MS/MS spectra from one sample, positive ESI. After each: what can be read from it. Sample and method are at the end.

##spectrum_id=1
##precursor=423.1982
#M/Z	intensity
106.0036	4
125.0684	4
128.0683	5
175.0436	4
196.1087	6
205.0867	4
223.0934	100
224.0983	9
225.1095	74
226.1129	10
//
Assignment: Tentative composition C20H32NaO8+. This scan alone may not settle the call. (p = 0.84). Eluted at 116 s.
Annotated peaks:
  m/z 223.0934 C10H16NaO4+
  m/z 225.1095 C10H18NaO4+ loss of C10H14O4

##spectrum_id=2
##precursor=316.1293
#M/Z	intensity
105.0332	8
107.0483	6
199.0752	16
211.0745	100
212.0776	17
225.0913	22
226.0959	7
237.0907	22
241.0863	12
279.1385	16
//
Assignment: Likely formula C16H17N3O4 ([M+H]+, ion C16H18N3O4+). (p = 0.79). Eluted at 166 s.
Annotated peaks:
  m/z 105.0332 C7H5O+
  m/z 107.0483 C7H7O+
  m/z 199.0752 C13H11O2+ loss of C3H7N3O2
  m/z 211.0745 C14H11O2+ loss of C2H7N3O2
  m/z 225.0913 C15H13O2+ loss of CH5N3O2
  m/z 241.0863 C15H13O3+ loss of CH5N3O

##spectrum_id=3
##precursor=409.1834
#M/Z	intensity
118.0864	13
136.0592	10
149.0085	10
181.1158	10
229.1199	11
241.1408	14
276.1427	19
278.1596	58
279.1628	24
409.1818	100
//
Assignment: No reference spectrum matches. No formula scored well. Neutral losses: C6H12O6 to 229.1199. Fragments with one fitting formula: 118.0864 C5H12NO2+. Eluted at 141 s.

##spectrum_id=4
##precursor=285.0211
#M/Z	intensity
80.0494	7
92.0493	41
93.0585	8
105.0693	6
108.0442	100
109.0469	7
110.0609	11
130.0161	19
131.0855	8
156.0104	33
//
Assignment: [M+H]+ of C10H9ClN4O2S; probably Sulfachloropyridazine, Nc1ccc(S(=O)(=O)Nc2ccc(Cl)nn2)cc1 or a near isomer. Class: Benzene and substituted derivatives. (p = 0.77). Eluted at 166 s.
Annotated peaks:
  m/z 80.0494 C5H6N+
  m/z 92.0493 C6H6N+ loss of C4H4ClN3O2S
  m/z 105.0693 C8H9+ loss of C2HClN4O2S
  m/z 108.0442 C6H6NO+ loss of C4H4ClN3OS
  m/z 110.0609 C6H8NO+ loss of C4H2ClN3OS
  m/z 130.0161 C4H5ClN3+ loss of C6H5NO2S
Structure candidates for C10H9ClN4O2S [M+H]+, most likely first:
  Sulfachloropyridazine, Nc1ccc(S(=O)(=O)Nc2ccc(Cl)nn2)cc1 0.38
  Sulfaclozine, Nc1ccc(S(=O)(=O)Nc2cncc(Cl)n2)cc1 0.15
  something else 0.47

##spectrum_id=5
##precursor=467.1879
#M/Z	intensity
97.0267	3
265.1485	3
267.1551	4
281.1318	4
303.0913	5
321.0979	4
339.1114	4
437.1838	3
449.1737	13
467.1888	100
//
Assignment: Tentative composition C21H32NaO10+. This scan alone may not settle the call. Eluted at 152 s.

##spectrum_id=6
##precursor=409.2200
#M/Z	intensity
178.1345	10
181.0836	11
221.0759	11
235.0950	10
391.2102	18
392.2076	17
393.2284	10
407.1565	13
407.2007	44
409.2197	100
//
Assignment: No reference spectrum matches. No formula scored well. Neutral losses: H2O to 391.2102. Eluted at 190 s.

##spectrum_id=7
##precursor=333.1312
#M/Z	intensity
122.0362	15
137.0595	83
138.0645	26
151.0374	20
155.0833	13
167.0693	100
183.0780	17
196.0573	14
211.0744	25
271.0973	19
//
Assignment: Tentative composition C18H21O6+. This scan alone may not settle the call. (p = 0.87). Eluted at 127 s.
Annotated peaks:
  m/z 122.0362 C7H6O2+•
  m/z 137.0595 C8H9O2+ loss of C10H12O4
  m/z 167.0693 C9H11O3+ loss of C9H10O3
  m/z 211.0744 C14H11O2+ loss of C4H10O4
  m/z 271.0973 C16H15O4+ loss of C2H6O2

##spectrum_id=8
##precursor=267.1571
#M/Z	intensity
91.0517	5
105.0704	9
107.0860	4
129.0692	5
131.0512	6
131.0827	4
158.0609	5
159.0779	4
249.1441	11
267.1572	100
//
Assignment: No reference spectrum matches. No formula scored well. Eluted at 178 s.

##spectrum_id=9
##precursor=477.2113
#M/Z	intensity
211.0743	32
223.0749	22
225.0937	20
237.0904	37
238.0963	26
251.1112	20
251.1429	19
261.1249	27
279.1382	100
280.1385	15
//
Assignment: Tentative composition C25H33O9+. (p = 0.81). Eluted at 172 s.
Annotated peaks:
  m/z 211.0743 C14H11O2+
  m/z 223.0749 C15H11O2+
  m/z 237.0904 C16H13O2+
  m/z 251.1112 C10H19O7+
  m/z 251.1429 C18H19O+
  m/z 279.1382 C19H19O2+ loss of C6H14O7
Structure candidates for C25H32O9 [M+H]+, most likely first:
  OCC1OC(OC2CCc3ccc(O)c(c3)-c3cc(ccc3O)CCC(O)C2)C(O)C(O)C1O 0.12
  something else 0.88

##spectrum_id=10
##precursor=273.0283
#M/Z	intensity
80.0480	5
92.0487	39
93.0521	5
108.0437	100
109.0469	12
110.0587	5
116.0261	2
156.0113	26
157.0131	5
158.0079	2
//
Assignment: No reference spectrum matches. Candidate ion formulas, none certain: C8H9N4O5S+ (score 0.49, explains 74%). Eluted at 147 s.

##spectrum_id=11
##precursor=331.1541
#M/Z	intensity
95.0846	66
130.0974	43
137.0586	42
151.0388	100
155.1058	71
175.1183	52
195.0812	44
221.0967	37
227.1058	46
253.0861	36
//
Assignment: Likely formula C19H22O5 ([M+H]+, ion C19H23O5+). (p = 0.85). Eluted at 174 s.
Annotated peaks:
  m/z 95.0846 C7H11+
  m/z 151.0388 C8H7O3+ loss of C11H16O2
  m/z 155.1058 C9H15O2+ loss of C10H8O3
  m/z 195.0812 C14H11O+ loss of C5H12O4
  m/z 221.0967 C16H13O+ loss of C3H10O4
  m/z 227.1058 C15H15O2+ loss of C4H8O3
  m/z 253.0861 C16H13O3+ loss of C3H10O2

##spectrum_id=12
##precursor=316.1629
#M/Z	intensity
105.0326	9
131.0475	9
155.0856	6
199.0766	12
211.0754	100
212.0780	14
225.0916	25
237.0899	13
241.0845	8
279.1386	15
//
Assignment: Reads as metal adduct ion. (p = 0.58). Eluted at 167 s.

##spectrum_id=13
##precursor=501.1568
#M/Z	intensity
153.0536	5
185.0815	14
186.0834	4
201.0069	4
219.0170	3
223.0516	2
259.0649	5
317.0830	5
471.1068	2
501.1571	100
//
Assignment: Likely formula C20H30O13 ([M+Na]+, ion C20H30NaO13+). This scan alone may not settle the call. (p = 0.72). Eluted at 137 s.
Annotated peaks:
  m/z 185.0815 C9H13O4+
  m/z 259.0649 C7H15O10+
  m/z 317.0830 C11H18NaO9+ loss of C9H12O4
  m/z 501.1571 C20H30NaO13+ precursor

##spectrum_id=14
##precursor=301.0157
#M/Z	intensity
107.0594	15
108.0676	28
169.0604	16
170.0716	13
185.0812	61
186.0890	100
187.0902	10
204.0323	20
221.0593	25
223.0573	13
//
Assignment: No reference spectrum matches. Candidate ion formulas, none certain: C10H10ClN4O3S+ (score 0.16, explains 70%). Neutral losses: SO3 to 221.0593. Eluted at 57 s.

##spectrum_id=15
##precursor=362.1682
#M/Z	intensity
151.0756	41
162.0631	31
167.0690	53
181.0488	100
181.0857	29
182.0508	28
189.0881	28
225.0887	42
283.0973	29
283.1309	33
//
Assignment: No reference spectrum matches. No formula scored well. Eluted at 176 s.

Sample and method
Species: Homo sapiens
Mass spectrometer: maXis
Method: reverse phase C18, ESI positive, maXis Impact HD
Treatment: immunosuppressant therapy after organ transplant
Time: clinic visit
Extract: methanol 100%
Material: face skin swab
Clinical group: transplant recipients, chronic illness
Side: Right
Study: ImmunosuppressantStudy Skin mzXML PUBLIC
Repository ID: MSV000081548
